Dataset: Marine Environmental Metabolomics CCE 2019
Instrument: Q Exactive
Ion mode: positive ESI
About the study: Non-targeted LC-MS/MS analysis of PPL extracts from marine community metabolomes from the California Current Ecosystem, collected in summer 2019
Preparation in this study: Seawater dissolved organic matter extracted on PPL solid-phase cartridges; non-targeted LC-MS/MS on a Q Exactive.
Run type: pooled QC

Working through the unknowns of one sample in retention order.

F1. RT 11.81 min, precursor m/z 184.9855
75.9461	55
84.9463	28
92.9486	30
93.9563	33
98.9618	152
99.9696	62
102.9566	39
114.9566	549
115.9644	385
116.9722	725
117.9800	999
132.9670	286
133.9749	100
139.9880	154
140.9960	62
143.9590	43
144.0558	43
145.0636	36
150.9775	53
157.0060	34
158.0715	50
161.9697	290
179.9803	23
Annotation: Reads as inorganic or metal-containing ion. Estimated probability 0.80.

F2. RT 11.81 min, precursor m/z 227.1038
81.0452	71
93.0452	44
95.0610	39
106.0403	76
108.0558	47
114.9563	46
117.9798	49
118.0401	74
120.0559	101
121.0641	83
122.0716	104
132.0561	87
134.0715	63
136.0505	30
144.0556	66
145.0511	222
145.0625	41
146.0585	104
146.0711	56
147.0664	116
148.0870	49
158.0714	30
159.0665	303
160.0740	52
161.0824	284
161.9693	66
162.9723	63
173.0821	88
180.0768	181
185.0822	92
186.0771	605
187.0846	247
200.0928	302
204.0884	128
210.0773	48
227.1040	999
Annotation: Ion formula probably C11H11N6+. Estimated probability 0.59.

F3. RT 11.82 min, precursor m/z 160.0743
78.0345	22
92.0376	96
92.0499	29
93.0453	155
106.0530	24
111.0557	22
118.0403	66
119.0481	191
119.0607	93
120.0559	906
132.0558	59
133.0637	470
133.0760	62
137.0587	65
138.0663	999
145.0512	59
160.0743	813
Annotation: Neutral losses: HCN to 133.0637. Low-mass fragments fit 120.0559 C6H6N3+, 119.0607 C7H7N2+, 93.0453 C5H5N2+.

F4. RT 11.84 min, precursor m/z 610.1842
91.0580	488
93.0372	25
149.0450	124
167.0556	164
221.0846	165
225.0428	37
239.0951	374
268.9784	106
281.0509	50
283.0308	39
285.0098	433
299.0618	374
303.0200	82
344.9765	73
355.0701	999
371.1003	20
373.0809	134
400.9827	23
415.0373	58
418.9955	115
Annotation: Reads as siloxane background ion. Estimated probability 0.95.

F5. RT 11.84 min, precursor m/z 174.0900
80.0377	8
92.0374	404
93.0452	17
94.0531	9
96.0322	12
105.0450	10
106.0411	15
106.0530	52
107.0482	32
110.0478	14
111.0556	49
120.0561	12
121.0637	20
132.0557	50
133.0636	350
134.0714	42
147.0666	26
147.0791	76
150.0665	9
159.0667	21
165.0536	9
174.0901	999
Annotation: Neutral losses: HCN to 147.0791. Low-mass fragments fit 147.0666 C7H7N4+, 134.0714 C7H8N3+, 132.0557 C7H6N3+.

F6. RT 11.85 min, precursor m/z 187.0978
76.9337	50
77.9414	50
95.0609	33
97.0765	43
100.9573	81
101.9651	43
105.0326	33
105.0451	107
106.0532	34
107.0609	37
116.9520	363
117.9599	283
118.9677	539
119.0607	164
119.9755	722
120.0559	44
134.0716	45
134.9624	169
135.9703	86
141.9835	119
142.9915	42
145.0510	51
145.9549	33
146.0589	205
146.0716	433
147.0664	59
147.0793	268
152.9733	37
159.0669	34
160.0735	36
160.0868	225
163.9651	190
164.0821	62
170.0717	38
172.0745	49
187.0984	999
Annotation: Ion formula probably C10H11N4+.

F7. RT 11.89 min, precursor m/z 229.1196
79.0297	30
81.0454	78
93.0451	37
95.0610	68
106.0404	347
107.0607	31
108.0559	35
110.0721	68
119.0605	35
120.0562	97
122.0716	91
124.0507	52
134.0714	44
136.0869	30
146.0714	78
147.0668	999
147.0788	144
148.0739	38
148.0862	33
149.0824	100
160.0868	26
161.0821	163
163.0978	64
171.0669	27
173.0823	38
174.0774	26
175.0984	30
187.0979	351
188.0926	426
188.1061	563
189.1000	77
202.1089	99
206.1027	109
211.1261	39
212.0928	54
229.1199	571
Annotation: Main product ions: 187.0979 C10H11N4+, 147.0668 C7H7N4+, 106.0404 C5H4N3+. Ion formula probably C11H13N6+. Estimated probability 0.57.

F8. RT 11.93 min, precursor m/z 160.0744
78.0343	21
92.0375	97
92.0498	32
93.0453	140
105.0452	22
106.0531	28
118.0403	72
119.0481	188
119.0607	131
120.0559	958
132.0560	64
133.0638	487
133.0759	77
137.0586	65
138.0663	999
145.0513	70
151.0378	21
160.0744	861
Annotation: Neutral losses: HCN to 133.0638. Low-mass fragments fit 120.0559 C6H6N3+, 119.0607 C7H7N2+, 93.0453 C5H5N2+.

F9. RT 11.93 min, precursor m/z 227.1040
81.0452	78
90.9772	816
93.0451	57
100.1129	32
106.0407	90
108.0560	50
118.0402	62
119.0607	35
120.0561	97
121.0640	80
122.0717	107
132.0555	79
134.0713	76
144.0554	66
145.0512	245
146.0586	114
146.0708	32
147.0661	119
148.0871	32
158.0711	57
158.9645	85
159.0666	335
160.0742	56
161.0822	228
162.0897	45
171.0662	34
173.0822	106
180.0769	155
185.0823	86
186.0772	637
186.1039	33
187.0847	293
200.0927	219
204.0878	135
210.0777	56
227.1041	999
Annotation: Neutral losses: HCN to 200.0927. Low-mass fragments fit 159.0666 C8H7N4+, 147.0661 C6H11O4+, 145.0512 C7H5N4+.

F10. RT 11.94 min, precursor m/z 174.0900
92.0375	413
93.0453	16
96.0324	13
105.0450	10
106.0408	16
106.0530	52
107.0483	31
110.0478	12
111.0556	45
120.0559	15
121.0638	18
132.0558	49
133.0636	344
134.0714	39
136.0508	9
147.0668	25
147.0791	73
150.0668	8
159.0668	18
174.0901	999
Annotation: Neutral losses: HCN to 147.0791. Low-mass fragments fit 147.0668 C7H7N4+, 134.0714 C7H8N3+, 132.0558 C7H6N3+.

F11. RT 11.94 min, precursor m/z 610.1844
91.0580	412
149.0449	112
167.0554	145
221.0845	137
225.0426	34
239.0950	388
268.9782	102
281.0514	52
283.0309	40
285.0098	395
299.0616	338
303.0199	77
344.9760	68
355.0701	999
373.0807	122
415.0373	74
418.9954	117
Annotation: Reads as siloxane background ion. Estimated probability 0.95.

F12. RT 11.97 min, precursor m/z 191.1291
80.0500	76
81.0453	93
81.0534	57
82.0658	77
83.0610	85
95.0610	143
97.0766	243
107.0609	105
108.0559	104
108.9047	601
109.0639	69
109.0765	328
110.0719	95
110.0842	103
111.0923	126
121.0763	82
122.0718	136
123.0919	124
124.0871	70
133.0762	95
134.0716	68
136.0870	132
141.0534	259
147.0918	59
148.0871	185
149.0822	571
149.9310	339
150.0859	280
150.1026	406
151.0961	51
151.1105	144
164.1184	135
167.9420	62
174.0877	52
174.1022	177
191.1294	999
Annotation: Assigned ions: 150.1026 C8H12N3+, 149.0822 C7H9N4+. Ion formula probably C10H15N4+. Estimated probability 0.55.

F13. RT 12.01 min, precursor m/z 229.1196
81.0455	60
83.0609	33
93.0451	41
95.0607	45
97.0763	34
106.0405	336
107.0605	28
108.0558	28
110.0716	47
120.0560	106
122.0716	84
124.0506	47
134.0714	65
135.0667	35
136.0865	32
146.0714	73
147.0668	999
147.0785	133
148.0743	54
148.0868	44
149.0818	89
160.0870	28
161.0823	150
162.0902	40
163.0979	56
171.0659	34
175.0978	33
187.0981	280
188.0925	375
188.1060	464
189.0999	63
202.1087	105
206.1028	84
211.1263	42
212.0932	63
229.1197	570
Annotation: Ion formula probably C11H13N6+. Estimated probability 0.57.

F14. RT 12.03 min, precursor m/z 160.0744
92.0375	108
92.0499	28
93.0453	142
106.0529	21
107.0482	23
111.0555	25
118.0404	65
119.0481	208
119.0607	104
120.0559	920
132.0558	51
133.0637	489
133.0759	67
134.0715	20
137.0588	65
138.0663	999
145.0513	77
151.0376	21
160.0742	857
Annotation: Neutral losses: HCN to 133.0637. Low-mass fragments fit 120.0559 C6H6N3+, 119.0607 C7H7N2+, 93.0453 C5H5N2+.

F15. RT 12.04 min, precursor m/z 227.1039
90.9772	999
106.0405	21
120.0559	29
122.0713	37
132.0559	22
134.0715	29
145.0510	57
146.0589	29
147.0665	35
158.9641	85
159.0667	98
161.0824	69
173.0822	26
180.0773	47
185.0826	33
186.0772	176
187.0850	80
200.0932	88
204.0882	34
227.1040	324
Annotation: Low-mass fragments fit 159.0667 C8H7N4+, 145.0510 C7H5N4+.

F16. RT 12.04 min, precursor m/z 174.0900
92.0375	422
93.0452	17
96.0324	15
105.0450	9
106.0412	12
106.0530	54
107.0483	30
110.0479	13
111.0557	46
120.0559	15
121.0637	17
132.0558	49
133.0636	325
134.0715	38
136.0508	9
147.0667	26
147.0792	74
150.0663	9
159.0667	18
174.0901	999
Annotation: Neutral losses: HCN to 147.0792. Low-mass fragments fit 147.0667 C7H7N4+, 134.0715 C7H8N3+, 132.0558 C7H6N3+.
